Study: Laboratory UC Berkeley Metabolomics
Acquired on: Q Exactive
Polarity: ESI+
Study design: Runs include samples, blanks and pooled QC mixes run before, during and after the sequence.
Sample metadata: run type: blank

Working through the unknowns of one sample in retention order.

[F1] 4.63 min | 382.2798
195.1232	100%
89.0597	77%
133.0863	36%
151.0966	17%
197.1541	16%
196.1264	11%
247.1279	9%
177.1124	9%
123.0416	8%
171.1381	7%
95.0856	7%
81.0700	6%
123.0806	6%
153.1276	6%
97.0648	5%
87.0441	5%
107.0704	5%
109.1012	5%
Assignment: C18H40NO7+; most likely C18H36O7 as [M+NH4]+. No structure assigned.
Annotated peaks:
  197.1541 = C12H21O2+
  195.1232 = C8H19O5+
  177.1124 = C8H17O4+
  171.1381 = C10H19O2+
  153.1276 = C10H17O+
  151.0966 = C6H15O4+
  133.0863 = C6H13O3+
  123.0806 = C8H11O+
  109.1012 = C8H13+
  107.0704 = C4H11O3+
  97.0648 = C6H9O+
  95.0856 = C7H11+
  89.0597 = C4H9O2+
  87.0441 = C4H7O2+
  81.0700 = C6H9+

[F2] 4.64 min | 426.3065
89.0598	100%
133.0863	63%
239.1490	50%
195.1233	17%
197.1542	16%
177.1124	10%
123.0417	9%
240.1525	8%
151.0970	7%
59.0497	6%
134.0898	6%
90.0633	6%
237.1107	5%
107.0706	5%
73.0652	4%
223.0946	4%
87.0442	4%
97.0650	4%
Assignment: Best ion formula, uncertain: C20H44NO8+. This spectrum alone may not be enough to confirm it.
Annotated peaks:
  239.1490 = C10H23O6+
  197.1542 = C12H21O2+
  195.1233 = C8H19O5+
  177.1124 = C8H17O4+
  151.0970 = C6H15O4+
  133.0863 = C6H13O3+
  107.0706 = C4H11O3+
  89.0598 = C4H9O2+
  73.0652 = C4H9O+
  59.0497 = C3H7O+

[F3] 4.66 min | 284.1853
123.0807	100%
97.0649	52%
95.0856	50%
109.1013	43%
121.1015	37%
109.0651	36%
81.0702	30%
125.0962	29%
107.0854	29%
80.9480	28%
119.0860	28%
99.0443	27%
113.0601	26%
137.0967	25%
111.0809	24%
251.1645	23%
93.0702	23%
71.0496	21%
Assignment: C15H26NO4+; most likely C15H22O4 as [M+NH4]+. No structure assigned.
Annotated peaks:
  137.0967 = C9H13O+
  125.0962 = C8H13O+
  123.0807 = C8H11O+
  121.1015 = C9H13+
  119.0860 = C9H11+
  113.0601 = C6H9O2+
  111.0809 = C7H11O+
  109.1013 = C8H13+
  109.0651 = C7H9O+
  107.0854 = C8H11+
  99.0443 = C5H7O2+
  97.0649 = C6H9O+
  95.0856 = C7H11+
  93.0702 = C7H9+
  81.0702 = C6H9+
  71.0496 = C4H7O+

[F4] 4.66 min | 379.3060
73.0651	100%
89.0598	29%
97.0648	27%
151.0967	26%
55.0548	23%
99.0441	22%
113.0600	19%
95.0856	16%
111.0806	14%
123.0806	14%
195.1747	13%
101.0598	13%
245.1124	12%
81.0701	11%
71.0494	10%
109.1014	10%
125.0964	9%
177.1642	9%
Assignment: By mass alone: 151.0967 C6H15O4+, 125.0964 C8H13O+, 123.0806 C8H11O+, 113.0600 C6H9O2+, 111.0806 C7H11O+, 109.1014 C8H13+, 101.0598 C5H9O2+, 99.0441 C5H7O2+, 97.0648 C6H9O+, 95.0856 C7H11+, 89.0598 C4H9O2+, 81.0701 C6H9+, 73.0651 C4H9O+, 71.0494 C4H7O+, 55.0548 C4H7+. Commonly read as 89.0598 (polyethylene glycol unit), though other structures fit. Tentative formulas, best first: C20H43O6+, score 0.39. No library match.

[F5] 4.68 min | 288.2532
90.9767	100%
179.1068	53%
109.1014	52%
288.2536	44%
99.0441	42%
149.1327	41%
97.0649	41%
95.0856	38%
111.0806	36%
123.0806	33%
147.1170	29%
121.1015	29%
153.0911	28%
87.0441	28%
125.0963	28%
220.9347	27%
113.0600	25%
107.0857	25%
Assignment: Best ion formula, uncertain: C16H34NO3+. This spectrum alone may not be enough to confirm it.
Annotated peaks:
  288.2536 = precursor
  153.0911 = C9H13O2+
  149.1327 = C11H17+
  147.1170 = C11H15+
  125.0963 = C8H13O+
  123.0806 = C8H11O+
  121.1015 = C9H13+
  113.0600 = C6H9O2+
  111.0806 = C7H11O+
  109.1014 = C8H13+
  107.0857 = C8H11+
  99.0441 = C5H7O2+
  97.0649 = C6H9O+
  95.0856 = C7H11+
  87.0441 = C4H7O2+

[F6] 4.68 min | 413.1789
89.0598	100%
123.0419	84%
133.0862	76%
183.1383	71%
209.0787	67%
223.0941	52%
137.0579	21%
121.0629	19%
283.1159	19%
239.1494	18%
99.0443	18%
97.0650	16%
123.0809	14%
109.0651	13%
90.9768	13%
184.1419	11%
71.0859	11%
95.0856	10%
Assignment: C18H30NaO9+; most likely C18H30O9 as [M+Na]+. No structure assigned. This ion alone may not settle the call.
Annotated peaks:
  283.1159 = C12H20NaO6+
  239.1494 = C10H23O6+
  223.0941 = C10H16NaO4+
  209.0787 = C9H14NaO4+
  183.1383 = C11H19O2+
  137.0579 = C6H10NaO2+
  133.0862 = C6H13O3+
  123.0809 = C8H11O+
  123.0419 = C5H8NaO2+
  121.0629 = C6H10NaO+
  109.0651 = C7H9O+
  99.0443 = C5H7O2+
  97.0650 = C6H9O+
  95.0856 = C7H11+
  89.0598 = C4H9O2+
  71.0859 = C5H11+

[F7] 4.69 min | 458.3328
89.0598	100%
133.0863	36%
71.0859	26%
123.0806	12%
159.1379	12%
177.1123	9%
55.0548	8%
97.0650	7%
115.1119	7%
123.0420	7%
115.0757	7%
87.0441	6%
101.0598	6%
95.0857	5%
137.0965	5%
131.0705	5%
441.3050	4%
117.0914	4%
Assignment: Best ion formula, uncertain: C21H48NO9+. This spectrum alone may not be enough to confirm it.
Annotated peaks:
  177.1123 = C8H17O4+
  159.1379 = C9H19O2+
  137.0965 = C9H13O+
  133.0863 = C6H13O3+
  131.0705 = C6H11O3+
  123.0806 = C8H11O+
  117.0914 = C6H13O2+
  115.1119 = C7H15O+
  115.0757 = C6H11O2+
  101.0598 = C5H9O2+
  97.0650 = C6H9O+
  95.0857 = C7H11+
  89.0598 = C4H9O2+
  87.0441 = C4H7O2+
  71.0859 = C5H11+
  55.0548 = C4H7+

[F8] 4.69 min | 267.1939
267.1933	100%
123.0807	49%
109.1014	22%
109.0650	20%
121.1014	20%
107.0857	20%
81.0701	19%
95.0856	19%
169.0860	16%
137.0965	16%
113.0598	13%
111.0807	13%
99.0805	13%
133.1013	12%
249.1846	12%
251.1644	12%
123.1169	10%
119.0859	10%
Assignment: Precursor loses H2O to 249.1846. By mass alone: 137.0965 C9H13O+, 133.1013 C10H13+, 123.1169 C9H15+, 123.0807 C8H11O+, 121.1014 C9H13+, 119.0859 C9H11+, 113.0598 C6H9O2+, 111.0807 C7H11O+, 109.1014 C8H13+, 109.0650 C7H9O+, 107.0857 C8H11+, 99.0805 C6H11O+, 95.0856 C7H11+, 81.0701 C6H9+. No confident formula. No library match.
